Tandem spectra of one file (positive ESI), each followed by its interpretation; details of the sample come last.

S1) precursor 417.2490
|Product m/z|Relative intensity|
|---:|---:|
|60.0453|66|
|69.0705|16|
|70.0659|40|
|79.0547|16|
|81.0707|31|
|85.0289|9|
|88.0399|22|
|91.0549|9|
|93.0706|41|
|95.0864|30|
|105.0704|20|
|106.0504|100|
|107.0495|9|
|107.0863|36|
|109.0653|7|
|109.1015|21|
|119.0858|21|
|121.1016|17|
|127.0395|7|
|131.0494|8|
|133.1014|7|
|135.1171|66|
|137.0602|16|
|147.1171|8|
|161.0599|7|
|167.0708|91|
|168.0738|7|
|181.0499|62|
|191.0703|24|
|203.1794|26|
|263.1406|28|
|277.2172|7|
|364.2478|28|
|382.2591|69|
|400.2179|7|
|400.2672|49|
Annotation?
By mass alone: 147.1171 C11H15+, 137.0602 C8H9O2+, 135.1171 C10H15+, 133.1014 C10H13+, 131.0494 C9H7O+, 127.0395 C6H7O3+, 121.1016 C9H13+, 119.0858 C9H11+, 109.1015 C8H13+, 109.0653 C7H9O+, 107.0863 C8H11+, 107.0495 C7H7O+, 106.0504 C3H8NO3+, 105.0704 C8H9+, 93.0706 C7H9+, 91.0549 C7H7+, 88.0399 C3H6NO2+, 85.0289 C4H5O2+, 79.0547 C6H7+, 69.0705 C5H9+. Formula: undetermined. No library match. RT = 13.6 min

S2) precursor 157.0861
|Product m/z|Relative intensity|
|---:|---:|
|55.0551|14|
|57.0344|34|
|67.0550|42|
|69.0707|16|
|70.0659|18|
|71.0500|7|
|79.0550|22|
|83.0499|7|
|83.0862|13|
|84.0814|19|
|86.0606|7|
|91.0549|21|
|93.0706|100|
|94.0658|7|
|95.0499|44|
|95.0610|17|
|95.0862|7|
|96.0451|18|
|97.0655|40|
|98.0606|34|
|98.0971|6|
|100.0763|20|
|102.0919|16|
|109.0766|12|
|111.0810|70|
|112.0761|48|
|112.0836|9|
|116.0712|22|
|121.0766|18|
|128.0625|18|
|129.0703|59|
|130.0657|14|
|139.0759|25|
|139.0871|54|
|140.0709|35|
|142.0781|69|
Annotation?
Precursor loses H2O to 139.0759, CH2O2 to 111.0810, C2H4O2 to 97.0655, CH2O2 + H2O to 93.0706. By mass alone: 139.0759 C8H11O2+, 116.0712 C5H10NO2+, 112.0761 C6H10NO+, 111.0810 C7H11O+, 109.0766 C6H9N2+, 100.0763 C5H10NO+, 98.0606 C5H8NO+, 97.0655 C6H9O+, 96.0451 C5H6NO+, 95.0862 C7H11+, 95.0610 C5H7N2+, 95.0499 C6H7O+, 94.0658 C6H8N+, 93.0706 C7H9+, 91.0549 C7H7+, 86.0606 C4H8NO+, 84.0814 C5H10N+, 83.0862 C6H11+, 83.0499 C5H7O+, 79.0550 C6H7+. Commonly read as 91.0549 (benzyl or tropylium), 84.0814 (lysine or pipecolate immonium), though other structures fit. Formula: undetermined. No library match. RT = 13.7 min

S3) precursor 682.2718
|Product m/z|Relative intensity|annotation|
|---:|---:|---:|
|125.0600|11|C7H9O2+|
|137.0600|100|C8H9O2+|
|138.0634|7||
Annotation?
Ion formula probably C32H44NO15+. RT = 13.7 min

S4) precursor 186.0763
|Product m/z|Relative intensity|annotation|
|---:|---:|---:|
|67.0549|10|C5H7+|
|69.0343|36|C4H5O+|
|80.0501|14|C5H6N+|
|81.0342|76|C5H5O+|
|81.0705|12|C6H9+|
|83.0862|25|C6H11+|
|84.0451|21|C4H6NO+|
|85.0290|38|C4H5O2+|
|88.0222|100||
|91.0546|16|C7H7+ (CH5NO4 lost)|
|97.0291|20|C5H5O2+ (C3H7NO2 lost)|
|98.0606|17|C5H8NO+ (C3H4O3 lost)|
|99.0447|14|C5H7O2+ (C3H5NO2 lost)|
|105.0703|10||
|109.0288|27|C6H5O2+ (C2H7NO2 lost)|
|117.0706|29||
|119.0856|11||
|122.0605|72|C7H8NO+ (CH2O2 + H2O lost)|
|124.0397|12|C6H6NO2+ (C2H6O2 lost)|
|126.0553|63|C6H8NO2+ (C2H4O2 lost)|
|127.0397|22|C6H7O3+ (C2H5NO lost)|
|128.0623|11||
|129.0705|17||
|131.0860|97||
|138.0553|42|C7H8NO2+ (CH4O2 lost)|
|142.0779|13||
|144.0660|69|C6H10NO3+ (C2H2O lost)|
|145.1016|25||
|147.0809|17||
|150.0555|26|C8H8NO2+ (2 H2O lost)|
|157.1014|79||
|159.0811|17||
|159.1171|38||
|168.0658|38|C8H10NO3+ (H2O lost)|
|169.0996|12||
|186.0767|88|C8H12NO4+ (precursor)|
What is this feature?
Composition C8H12NO4+; not identified further. RT = 13.7 min

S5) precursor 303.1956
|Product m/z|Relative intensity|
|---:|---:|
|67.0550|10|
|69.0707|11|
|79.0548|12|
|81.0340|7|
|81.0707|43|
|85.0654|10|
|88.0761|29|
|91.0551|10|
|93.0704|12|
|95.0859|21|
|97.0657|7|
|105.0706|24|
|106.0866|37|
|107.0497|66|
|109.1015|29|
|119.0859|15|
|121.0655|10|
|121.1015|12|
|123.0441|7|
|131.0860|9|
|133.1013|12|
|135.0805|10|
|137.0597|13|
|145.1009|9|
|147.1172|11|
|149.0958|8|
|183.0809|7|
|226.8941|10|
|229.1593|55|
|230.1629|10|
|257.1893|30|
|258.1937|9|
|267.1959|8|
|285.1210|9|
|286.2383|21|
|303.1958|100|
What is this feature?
By mass alone: 147.1172 C11H15+, 133.1013 C10H13+, 131.0860 C10H11+, 121.1015 C9H13+, 121.0655 C8H9O+, 119.0859 C9H11+, 109.1015 C8H13+, 107.0497 C7H7O+, 105.0706 C8H9+, 97.0657 C6H9O+, 95.0859 C7H11+, 93.0704 C7H9+, 91.0551 C7H7+, 88.0761 C4H10NO+, 85.0654 C5H9O+, 81.0707 C6H9+, 81.0340 C5H5O+, 79.0548 C6H7+. Commonly read as 91.0551 (benzyl or tropylium), though other structures fit. Formula: undetermined. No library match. RT = 13.7 min

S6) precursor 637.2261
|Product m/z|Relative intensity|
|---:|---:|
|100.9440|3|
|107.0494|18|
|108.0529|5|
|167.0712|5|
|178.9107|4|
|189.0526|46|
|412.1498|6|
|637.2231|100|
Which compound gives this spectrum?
By mass alone: 167.0712 C9H11O3+, 107.0494 C7H7O+. Formula: undetermined. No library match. RT = 13.8 min

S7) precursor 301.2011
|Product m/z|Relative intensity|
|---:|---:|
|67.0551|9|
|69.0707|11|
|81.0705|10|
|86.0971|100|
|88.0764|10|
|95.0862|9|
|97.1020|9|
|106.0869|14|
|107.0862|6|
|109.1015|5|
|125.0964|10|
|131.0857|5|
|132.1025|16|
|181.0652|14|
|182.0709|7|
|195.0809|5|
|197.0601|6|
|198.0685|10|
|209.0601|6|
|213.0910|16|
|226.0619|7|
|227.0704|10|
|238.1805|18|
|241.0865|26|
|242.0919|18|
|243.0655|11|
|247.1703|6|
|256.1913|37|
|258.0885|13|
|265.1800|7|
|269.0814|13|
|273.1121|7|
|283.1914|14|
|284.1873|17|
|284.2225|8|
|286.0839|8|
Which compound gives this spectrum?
Precursor loses H2O to 283.1914. By mass alone: 125.0964 C8H13O+, 109.1015 C8H13+, 107.0862 C8H11+, 106.0869 C4H12NO2+, 97.1020 C7H13+, 95.0862 C7H11+, 88.0764 C4H10NO+, 86.0971 C5H12N+, 81.0705 C6H9+. Commonly read as 86.0971 (leucine or isoleucine immonium), though other structures fit. Formula: undetermined. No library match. RT = 13.8 min

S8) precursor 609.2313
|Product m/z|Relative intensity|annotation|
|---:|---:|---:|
|81.0704|8|C6H9+|
|85.0291|17|C4H5O2+|
|91.0550|36|C7H7+|
|93.0704|5|C7H9+|
|95.0861|13|C7H11+|
|97.0290|17|C5H5O2+|
|101.0602|5|C5H9O2+|
|107.0497|100|C7H7O+|
|107.0861|4|C8H11+|
|109.1017|5|C8H13+|
|127.0396|16|C6H7O3+|
|135.1171|5|C10H15+|
|145.0498|9|C6H9O4+|
|145.0649|12|C10H9O+|
|159.0420|15|C8H8NaO2+|
|161.0600|11|C10H9O2+|
|179.0707|23|C10H11O3+|
|189.0539|9|C9H10NaO3+|
|277.2162|13||
|295.2265|5||
|313.2374|9||
|331.2486|23||
|369.1180|4|C15H22NaO9+|
|412.1476|11||
|609.2296|75|C31H38NaO11+ (precursor)|
Best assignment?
Ion formula probably C31H38NaO11+. RT = 13.8 min

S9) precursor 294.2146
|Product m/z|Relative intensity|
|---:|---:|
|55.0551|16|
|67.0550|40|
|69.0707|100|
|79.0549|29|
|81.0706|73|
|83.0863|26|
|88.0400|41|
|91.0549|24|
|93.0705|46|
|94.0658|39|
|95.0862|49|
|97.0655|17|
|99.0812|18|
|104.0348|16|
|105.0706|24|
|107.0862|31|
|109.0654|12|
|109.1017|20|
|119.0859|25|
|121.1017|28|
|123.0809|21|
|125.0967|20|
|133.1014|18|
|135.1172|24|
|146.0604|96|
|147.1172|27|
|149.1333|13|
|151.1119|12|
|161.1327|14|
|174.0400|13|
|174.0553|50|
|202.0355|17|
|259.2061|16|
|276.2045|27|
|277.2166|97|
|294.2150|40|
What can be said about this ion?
Ion formula probably C18H29O3+. What was isolated is the M+1 isotope of that ion. RT = 13.9 min

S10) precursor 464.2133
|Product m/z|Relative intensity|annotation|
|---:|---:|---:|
|79.0548|5|C6H7+|
|81.0705|5|C6H9+|
|85.0288|5|C4H5O2+|
|85.0656|7|C5H9O+|
|95.0864|6|C7H11+|
|105.0701|5|C8H9+|
|107.0497|25|C7H7O+|
|111.0445|12|C6H7O2+|
|121.0653|7|C8H9O+|
|126.1278|7||
|137.0597|22|C8H9O2+|
|145.1019|7|C11H13+|
|151.0393|5|C8H7O3+|
|160.9632|5||
|161.0602|5|C10H9O2+|
|167.0710|9|C9H11O3+|
|181.1228|100|C11H17O2+|
|182.1259|9||
|248.1628|6||
|273.1445|5||
|313.1083|8||
|326.1169|6||
|464.2185|6|C20H34NO11+ (precursor)|
What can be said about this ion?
Ion C20H34NO11+, likely [M+NH4]+ of C20H30O11; structure open. This scan alone may not settle the call. RT = 13.9 min

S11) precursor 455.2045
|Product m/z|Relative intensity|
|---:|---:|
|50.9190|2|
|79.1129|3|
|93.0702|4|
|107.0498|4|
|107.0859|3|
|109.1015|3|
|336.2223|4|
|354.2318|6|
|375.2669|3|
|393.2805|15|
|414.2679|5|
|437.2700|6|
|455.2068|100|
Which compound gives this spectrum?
By mass alone: 109.1015 C8H13+, 107.0859 C8H11+, 107.0498 C7H7O+, 93.0702 C7H9+. Formula: undetermined. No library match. RT = 13.9 min

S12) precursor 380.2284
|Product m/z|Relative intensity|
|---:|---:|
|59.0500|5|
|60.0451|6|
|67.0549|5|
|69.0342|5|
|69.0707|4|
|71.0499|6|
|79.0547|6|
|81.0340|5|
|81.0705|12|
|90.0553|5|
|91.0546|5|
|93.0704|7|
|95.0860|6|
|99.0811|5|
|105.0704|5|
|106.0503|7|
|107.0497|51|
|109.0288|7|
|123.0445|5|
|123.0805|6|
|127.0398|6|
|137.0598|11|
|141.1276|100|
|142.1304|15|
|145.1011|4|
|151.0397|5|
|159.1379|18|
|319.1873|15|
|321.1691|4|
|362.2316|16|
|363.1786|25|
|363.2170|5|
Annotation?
Formula candidates: C17H34NO8+ (71% of fragment height). If C17H34NO8+: fragments: 159.1379 C9H19O2+, 151.0397 C8H7O3+, 145.1011 C11H13+, 141.1276 C9H17O+, 137.0598 C8H9O2+, 127.0398 C6H7O3+, 123.0805 C8H11O+, 123.0445 C7H7O2+, 109.0288 C6H5O2+, 107.0497 C7H7O+, 105.0704 C8H9+, 99.0811 C6H11O+, 95.0860 C7H11+, 93.0704 C7H9+, 91.0546 C7H7+, 81.0705 C6H9+, 81.0340 C5H5O+, 79.0547 C6H7+, 71.0499 C4H7O+, 69.0707 C5H9+, 69.0342 C4H5O+, 67.0549 C5H7+, 59.0500 C3H7O+. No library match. RT = 14.0 min

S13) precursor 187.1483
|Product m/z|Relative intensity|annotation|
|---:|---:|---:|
|55.0550|4|C4H7+|
|67.0549|5|C5H7+|
|69.0343|14||
|80.0501|5||
|81.0342|46||
|81.0705|8|C6H9+|
|83.0863|17|C6H11+|
|85.0290|9||
|88.0222|60||
|91.0549|8|C7H7+ (C7H12 lost)|
|93.0702|5|C7H9+ (C7H10 lost)|
|95.0860|5|C7H11+ (C7H8 lost)|
|97.0288|5||
|99.0446|4||
|100.0762|5||
|105.0705|12|C8H9+ (C6H10 lost)|
|107.0859|5|C8H11+ (C6H8 lost)|
|109.0288|11||
|117.0703|14|C9H9+ (C5H10 lost)|
|119.0860|13|C9H11+ (C5H8 lost)|
|127.0393|6||
|128.0708|12||
|129.0704|18|C10H9+ (C4H10 lost)|
|131.0860|49|C10H11+ (C4H8 lost)|
|132.0894|5||
|142.0869|5||
|145.1015|39|C11H13+ (C3H6 lost)|
|146.0601|5||
|146.1050|6||
|147.0806|5||
|157.1017|15|C12H13+ (C2H6 lost)|
|159.1170|19|C12H15+ (C2H4 lost)|
|160.0759|5||
|169.0989|5||
|170.0815|12||
|187.1484|100|C14H19+ (precursor)|
Identity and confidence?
Ion formula probably C14H19+. The call may need more than this one scan. RT = 14.0 min

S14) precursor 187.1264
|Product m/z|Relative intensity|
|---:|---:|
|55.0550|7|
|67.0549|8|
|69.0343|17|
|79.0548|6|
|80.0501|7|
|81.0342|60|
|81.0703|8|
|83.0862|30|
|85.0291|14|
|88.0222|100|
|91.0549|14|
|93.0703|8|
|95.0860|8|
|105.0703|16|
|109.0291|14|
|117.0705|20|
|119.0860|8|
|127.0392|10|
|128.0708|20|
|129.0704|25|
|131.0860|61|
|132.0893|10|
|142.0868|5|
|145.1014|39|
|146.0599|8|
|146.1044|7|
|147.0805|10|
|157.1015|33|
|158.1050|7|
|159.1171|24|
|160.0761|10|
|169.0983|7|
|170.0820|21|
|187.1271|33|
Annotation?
Ion formula probably C9H19N2S+. The call may need more than this one scan. Some main peaks are unassigned, so the spectrum may be mixed. RT = 14.0 min

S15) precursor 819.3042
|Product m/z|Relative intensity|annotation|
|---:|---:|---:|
|65.0193|6||
|107.0497|14|C7H7O+|
|148.1676|9||
|159.0418|36|C8H8NaO2+|
|166.8112|8||
|175.0373|9|C8H8NaO3+|
|191.8847|9||
|205.0475|15|C9H10NaO4+|
|365.1190|9|C25H17O3+|
|421.1483|100|C19H26NaO9+|
|422.1504|8||
|439.1705|9|C32H23O2+|
|669.8936|11||
|719.0025|9||
What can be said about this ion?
Ion formula probably C38H52NaO18+. Another ion of the same compound would help confirm this. RT = 14.0 min

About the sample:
Species: Cyrtopodium glutiniferum
Mass spectrometer: Q Exactive Plus
Preparation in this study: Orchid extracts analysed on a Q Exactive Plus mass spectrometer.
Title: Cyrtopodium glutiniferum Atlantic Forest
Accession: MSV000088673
